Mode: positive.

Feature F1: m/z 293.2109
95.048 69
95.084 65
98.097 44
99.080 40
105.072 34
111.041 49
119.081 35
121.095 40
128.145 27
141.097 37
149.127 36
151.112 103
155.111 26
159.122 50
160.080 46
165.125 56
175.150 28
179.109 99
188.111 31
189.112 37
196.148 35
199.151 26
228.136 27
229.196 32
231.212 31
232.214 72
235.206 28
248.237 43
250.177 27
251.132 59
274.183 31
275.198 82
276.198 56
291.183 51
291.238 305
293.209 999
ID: Best ion formula, uncertain: C18H29O3+. Observed at 340 s.

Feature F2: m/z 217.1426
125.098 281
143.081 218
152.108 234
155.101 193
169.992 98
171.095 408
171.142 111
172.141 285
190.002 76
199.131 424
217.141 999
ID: No annotation. Observed at 340 s.

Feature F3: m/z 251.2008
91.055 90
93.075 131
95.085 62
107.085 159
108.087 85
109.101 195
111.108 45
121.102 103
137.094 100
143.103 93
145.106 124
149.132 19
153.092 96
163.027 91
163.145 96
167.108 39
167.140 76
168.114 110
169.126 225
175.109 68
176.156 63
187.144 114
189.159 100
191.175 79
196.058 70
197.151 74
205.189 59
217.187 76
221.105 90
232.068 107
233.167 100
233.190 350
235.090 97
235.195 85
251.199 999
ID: Best ion formula, uncertain: C16H27O2+. Observed at 341 s.

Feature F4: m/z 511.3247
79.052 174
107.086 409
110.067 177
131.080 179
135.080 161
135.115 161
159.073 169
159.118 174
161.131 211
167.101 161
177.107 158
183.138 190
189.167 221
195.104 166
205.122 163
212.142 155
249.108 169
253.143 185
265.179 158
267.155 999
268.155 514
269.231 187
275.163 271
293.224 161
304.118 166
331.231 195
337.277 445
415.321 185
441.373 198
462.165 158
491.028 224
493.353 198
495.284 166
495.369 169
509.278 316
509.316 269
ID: Ion formula C26H48NaO8+; adduct and structure open. Another ion of the same compound would help confirm this. Observed at 342 s.

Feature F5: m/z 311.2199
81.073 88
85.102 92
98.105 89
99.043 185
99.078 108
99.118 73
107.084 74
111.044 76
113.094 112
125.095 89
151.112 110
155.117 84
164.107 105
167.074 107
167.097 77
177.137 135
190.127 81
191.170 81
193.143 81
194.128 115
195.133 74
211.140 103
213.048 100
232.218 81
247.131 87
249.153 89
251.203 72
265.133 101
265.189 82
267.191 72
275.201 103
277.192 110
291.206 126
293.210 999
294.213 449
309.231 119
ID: Best ion formula, uncertain: C18H31O4+. Much of the strong signal is not assigned to this ion. Observed at 343 s.

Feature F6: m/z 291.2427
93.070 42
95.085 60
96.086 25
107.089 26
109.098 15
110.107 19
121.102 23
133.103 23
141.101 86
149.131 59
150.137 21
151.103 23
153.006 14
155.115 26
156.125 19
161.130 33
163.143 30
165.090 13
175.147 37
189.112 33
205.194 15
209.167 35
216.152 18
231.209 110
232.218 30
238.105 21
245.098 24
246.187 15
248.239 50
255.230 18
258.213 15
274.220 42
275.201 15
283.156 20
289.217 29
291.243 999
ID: Best ion formula, uncertain: C18H31N2O+. Observed at 344 s.

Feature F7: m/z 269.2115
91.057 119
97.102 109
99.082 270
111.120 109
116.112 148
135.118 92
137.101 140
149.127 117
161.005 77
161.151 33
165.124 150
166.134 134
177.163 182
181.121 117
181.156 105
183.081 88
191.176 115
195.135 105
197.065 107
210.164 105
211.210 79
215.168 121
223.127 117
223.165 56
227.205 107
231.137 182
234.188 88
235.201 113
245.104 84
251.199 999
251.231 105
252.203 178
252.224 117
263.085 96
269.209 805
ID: Best ion formula, uncertain: C16H29O3+. Observed at 344 s.

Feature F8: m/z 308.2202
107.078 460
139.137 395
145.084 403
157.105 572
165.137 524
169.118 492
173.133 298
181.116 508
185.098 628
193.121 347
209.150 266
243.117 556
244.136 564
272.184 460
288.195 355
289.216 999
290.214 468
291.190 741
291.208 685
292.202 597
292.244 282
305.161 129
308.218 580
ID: Best ion formula, uncertain: C18H30NO3+. This scan alone may not settle the call. Observed at 345 s.

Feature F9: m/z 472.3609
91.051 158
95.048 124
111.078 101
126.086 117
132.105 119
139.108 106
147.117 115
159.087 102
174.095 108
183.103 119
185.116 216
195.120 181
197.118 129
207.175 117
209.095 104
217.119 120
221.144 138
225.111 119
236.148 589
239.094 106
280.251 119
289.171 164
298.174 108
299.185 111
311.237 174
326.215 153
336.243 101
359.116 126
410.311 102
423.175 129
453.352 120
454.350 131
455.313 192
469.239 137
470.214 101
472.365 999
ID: Best ion formula, uncertain: C26H50NO6+. This scan alone may not settle the call. Observed at 345 s.

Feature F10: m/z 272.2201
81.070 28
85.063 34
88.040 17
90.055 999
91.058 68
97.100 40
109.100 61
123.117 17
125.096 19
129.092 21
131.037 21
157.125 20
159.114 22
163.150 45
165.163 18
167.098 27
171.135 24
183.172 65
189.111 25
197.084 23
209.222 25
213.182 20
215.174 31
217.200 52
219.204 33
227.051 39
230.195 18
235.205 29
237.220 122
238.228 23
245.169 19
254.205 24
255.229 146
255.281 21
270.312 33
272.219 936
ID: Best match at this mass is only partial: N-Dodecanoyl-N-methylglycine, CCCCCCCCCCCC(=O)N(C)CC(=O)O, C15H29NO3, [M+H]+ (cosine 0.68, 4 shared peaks). Ranked ion formulas (unconfirmed): C15H30NO3+ 0.11. Low-mass fragments fit 90.055 C3H8NO2+. Observed at 346 s.

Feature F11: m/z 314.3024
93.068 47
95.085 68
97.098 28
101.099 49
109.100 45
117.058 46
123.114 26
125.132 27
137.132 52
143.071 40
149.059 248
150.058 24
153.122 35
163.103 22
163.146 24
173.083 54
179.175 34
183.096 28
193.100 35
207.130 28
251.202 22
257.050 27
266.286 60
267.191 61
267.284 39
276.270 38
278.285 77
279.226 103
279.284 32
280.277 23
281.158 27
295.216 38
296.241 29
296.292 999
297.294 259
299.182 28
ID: Best ion formula, uncertain: C19H40NO2+. Observed at 346 s.

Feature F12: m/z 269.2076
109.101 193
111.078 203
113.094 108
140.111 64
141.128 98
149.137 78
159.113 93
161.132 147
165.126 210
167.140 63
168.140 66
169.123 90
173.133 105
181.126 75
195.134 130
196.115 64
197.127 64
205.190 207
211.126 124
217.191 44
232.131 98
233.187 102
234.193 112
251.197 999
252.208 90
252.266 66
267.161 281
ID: Losses from the precursor: H2O to 251.197, 2 H2O to 233.187. Observed at 346 s.

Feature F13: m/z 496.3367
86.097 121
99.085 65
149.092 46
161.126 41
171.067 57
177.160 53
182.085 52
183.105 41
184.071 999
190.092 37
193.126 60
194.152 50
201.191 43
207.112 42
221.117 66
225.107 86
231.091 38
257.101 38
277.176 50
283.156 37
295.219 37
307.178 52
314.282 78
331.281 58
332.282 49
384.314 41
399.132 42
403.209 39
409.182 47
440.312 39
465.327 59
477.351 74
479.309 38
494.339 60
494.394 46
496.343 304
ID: Best ion formula, uncertain: C24H51NO7P+. This scan alone may not settle the call. Observed at 346 s.

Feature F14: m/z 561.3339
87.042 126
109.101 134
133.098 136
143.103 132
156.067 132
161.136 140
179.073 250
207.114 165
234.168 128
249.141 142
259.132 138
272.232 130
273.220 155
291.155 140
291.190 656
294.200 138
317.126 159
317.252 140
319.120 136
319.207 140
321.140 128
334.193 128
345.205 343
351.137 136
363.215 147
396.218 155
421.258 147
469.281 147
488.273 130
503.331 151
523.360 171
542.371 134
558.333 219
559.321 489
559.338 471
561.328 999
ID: Best ion formula, uncertain: C25H53O11S+. This scan alone may not settle the call. Much of the strong signal is not assigned to this ion. Observed at 346 s.

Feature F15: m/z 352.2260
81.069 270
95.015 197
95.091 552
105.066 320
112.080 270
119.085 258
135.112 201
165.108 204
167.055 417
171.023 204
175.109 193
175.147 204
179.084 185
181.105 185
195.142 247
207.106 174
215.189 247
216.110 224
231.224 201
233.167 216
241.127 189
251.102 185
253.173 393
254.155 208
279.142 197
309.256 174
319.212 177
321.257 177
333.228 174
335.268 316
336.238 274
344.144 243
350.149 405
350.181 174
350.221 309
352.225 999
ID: Best ion formula, uncertain: C23H30NO2+. Observed at 346 s.

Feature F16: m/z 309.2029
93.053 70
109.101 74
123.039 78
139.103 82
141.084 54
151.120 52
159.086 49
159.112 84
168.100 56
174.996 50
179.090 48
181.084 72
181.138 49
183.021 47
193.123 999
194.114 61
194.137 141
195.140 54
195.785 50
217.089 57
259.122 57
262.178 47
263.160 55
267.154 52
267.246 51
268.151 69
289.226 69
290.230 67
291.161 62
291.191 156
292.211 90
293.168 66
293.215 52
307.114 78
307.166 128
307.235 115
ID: Ion formula C18H29O4+; adduct and structure open. This scan alone may not settle the call. Estimated probability 0.94. Observed at 347 s.
Annotated peaks: 193.123 C12H17O2+ loss of C6H12O2; 109.101 C8H13+

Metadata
Organism: Homo sapiens
Acquired on: maXis
Study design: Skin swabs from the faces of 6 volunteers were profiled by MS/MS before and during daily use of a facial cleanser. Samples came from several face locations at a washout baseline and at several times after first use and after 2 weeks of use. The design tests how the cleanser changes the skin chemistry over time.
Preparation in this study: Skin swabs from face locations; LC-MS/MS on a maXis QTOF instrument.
Run details: treatment: Colgate facial cleanser; time: day 1, 8 hours after first use; material: facial skin swab
Title: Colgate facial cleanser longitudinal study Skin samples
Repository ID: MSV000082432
